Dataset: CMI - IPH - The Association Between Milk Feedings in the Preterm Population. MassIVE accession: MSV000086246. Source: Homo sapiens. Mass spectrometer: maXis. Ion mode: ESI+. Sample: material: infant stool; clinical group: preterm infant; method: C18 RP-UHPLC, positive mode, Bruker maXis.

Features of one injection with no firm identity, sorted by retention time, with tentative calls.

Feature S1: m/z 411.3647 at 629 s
m/z 411.3635 I 999 <precursor>
m/z 121.1021 I 115 <C9H13+>
m/z 135.1162 I 98 <C10H15+>
m/z 161.0972 I 92 <C11H13O+>
m/z 275.2735 I 79 <C20H35+>
m/z 123.0415 I 77
m/z 107.0865 I 76 <C8H11+>
m/z 81.0707 I 73 <C6H9+>
m/z 157.1018 I 72 <C12H13+>
m/z 223.0950 I 70
m/z 237.1103 I 69
m/z 175.1122 I 62 <C12H15O+>
m/z 193.0838 I 60
m/z 107.0488 I 56 <C7H7O+>
ID: Ion formula probably C29H47O+. This scan alone may not settle the call. (p = 0.64)

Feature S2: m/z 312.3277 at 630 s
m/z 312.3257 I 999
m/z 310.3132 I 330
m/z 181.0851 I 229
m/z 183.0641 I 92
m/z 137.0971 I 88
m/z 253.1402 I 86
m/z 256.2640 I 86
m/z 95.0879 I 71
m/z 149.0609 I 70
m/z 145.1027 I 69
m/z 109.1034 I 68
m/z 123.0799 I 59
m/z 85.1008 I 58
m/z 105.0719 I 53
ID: Ion formula probably C20H42NO+. This scan alone may not settle the call.

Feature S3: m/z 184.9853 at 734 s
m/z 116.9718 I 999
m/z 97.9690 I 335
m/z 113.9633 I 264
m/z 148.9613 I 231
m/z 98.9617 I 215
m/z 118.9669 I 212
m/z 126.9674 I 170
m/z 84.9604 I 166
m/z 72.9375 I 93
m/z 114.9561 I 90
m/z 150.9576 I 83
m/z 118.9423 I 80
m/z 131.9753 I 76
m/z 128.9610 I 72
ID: Likely inorganic or metal-containing ion. (p = 0.80)
